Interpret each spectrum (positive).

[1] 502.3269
major: 502.3285 [C26H49NO6P+ precursor]
moderate: 443.2556 [C23H40O6P+]
minor: 444.2590 361.2737 [C23H37O3+] 263.2368 184.0733 [C5H15NO4P+] 181.0259 [C5H10O5P+] 163.0154 [C5H8O4P+] 124.9997 [C2H6O4P+] 95.0852
ID: Tentative composition C26H49NO6P+. RT = 6.9 min

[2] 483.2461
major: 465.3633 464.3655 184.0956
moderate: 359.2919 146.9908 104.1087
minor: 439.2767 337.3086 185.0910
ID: Tentative composition C23H41NaO7P+. Another ion of the same compound would help confirm this. RT = 6.9 min

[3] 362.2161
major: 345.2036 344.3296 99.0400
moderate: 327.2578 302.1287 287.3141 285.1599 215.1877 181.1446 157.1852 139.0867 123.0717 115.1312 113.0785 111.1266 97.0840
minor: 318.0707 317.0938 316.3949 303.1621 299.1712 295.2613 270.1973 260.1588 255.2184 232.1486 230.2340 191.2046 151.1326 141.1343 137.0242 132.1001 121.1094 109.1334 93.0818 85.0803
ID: Composition C17H32NO7+; not identified further. This scan alone may not settle the call. RT = 7.1 min

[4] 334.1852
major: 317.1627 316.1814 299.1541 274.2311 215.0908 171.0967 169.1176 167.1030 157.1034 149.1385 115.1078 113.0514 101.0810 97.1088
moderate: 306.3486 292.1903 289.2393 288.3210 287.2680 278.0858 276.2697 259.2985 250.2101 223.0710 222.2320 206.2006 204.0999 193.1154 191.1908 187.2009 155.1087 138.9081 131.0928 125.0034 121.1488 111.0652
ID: Composition C15H28NO7+; not identified further. This scan alone may not settle the call. RT = 7.1 min

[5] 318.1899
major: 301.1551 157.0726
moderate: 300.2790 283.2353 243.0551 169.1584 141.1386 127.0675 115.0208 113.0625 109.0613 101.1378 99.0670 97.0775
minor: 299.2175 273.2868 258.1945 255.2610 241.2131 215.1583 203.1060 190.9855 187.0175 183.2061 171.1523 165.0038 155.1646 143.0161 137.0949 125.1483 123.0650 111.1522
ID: Composition C15H28NO6+; not identified further. This scan alone may not settle the call. Much of the strong signal is not assigned to this ion. RT = 7.1 min

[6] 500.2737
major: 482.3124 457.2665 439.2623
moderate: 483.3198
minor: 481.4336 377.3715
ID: Composition C23H44NNaO7P+; not identified further. Another ion of the same compound would help confirm this. RT = 7.1 min

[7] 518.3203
major: 518.3215 [C24H50NNaO7P+ precursor] 459.2481 [C21H41NaO7P+] 313.2736 [C19H37O3+] 146.9817 [C2H5NaO4P+]
minor: 335.2554 104.1068
ID: Tentatively the lipid LPC 16:0 (C24H50NO7P, [M+Na]+). RT = 7.3 min

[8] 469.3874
major: 433.3669 [C28H49O3+] 415.3563 [C28H47O2+] 291.2314
moderate: 405.3713 [C27H49O2+] 397.3457 [C28H45O+] 349.3456 [C24H45O+] 331.3353 [C24H43+] 263.2364 [C18H31O+] 245.2263 [C18H29+] 189.1638 [C14H21+] 175.1478 [C13H19+] 167.1429 [C11H19O+] 163.1479 [C12H19+] 163.0152 161.1321 [C12H17+] 153.1272 [C10H17O+] 151.1116 [C10H15O+] 149.1324 [C11H17+] 147.1167 [C11H15+] 135.1166 [C10H15+] 133.1009 [C10H13+] 123.1166 [C9H15+] 121.1009 [C9H13+] 111.1165 [C8H15+] 109.1008 [C8H13+] 97.1008 [C7H13+] 95.0852 [C7H11+]
minor: 379.3367 321.2776 [C21H37O2+] 246.1584 231.2100 193.1583 [C13H21O+] 169.1219 [C10H17O2+] 165.1268 [C11H17O+] 139.1119 [C9H15O+] 107.0852 [C8H11+]
ID: Likely formula C28H52O5 ([M+H]+, ion C28H53O5+). RT = 7.3 min

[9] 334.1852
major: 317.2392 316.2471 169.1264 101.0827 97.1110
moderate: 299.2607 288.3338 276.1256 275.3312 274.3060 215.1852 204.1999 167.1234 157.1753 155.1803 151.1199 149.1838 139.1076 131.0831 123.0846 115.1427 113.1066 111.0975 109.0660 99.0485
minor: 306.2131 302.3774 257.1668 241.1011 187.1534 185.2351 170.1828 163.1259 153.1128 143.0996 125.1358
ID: Composition C15H28NO7+; not identified further. This scan alone may not settle the call. RT = 7.4 min

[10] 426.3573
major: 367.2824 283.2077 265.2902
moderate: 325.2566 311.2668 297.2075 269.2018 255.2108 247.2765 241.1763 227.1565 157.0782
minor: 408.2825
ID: Composition C25H48NO4+; not identified further. This scan alone may not settle the call. RT = 7.5 min

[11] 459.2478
major: 459.2480 [C21H41NaO7P+ precursor] 313.2736 [C19H37O3+] 146.9817 [C2H5NaO4P+]
minor: 415.2217 [C19H37NaO6P+] 335.2548 257.2475 176.9922
ID: Tentatively C=COP(=O)(O)OCC(O)COC(=O)CCCCCCCCCCCCCCC or a related isomer (C21H41O7P, [M+Na]+). Likely class: Glycerophospholipids. RT = 7.5 min.
Structure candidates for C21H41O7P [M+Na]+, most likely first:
- 0.25 C=COP(=O)(O)OCC(O)COC(=O)CCCCCCCCCCCCCCC
- 0.10 CCCCCCCCCCCCCCCC(=O)OCC(O)COP1(=O)OCCO1 (in silico)
- 0.65 something else

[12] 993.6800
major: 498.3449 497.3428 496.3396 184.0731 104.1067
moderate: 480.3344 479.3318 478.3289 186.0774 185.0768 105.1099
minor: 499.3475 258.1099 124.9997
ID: Tentative composition C48H101N2O14P2+. The selected precursor is its M+2 isotope peak. RT = 7.6 min

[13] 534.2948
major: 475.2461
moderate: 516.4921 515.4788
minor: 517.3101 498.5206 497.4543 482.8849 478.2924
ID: Probably LPC 16:0, C24H50NO7P, as [M+K]+. This scan alone may not settle the call. RT = 7.7 min

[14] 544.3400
major: 544.3369 [C28H51NO7P+ precursor] 485.2634 [C25H42O7P+] 104.1067 [C5H14NO+]
minor: 146.9817
ID: Probably LPC 20:4, C28H50NO7P, as [M+H]+. RT = 7.8 min

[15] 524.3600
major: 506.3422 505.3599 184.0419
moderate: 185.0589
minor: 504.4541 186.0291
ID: Tentative composition C26H53NO7P+. The selected precursor is its M+2 isotope peak. RT = 7.8 min

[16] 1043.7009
major: 522.3551 184.0732 [C5H15NO4P+] 104.1067 [C5H14NO+]
moderate: 523.3577 504.3444
minor: 505.3478 339.2888 258.1098 185.0767 124.9997
ID: Composition C52H105N2O14P2+; not identified further. Likely class: Glycerophospholipids. RT = 7.8 min

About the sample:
Species: Homo sapiens
MS platform: LTQ Velos ETD
Preparation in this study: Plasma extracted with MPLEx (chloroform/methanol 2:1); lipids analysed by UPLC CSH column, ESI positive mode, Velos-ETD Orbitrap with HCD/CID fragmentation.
Method: LC-MS/MS lipidomics, positive mode
Material: blood plasma
Title: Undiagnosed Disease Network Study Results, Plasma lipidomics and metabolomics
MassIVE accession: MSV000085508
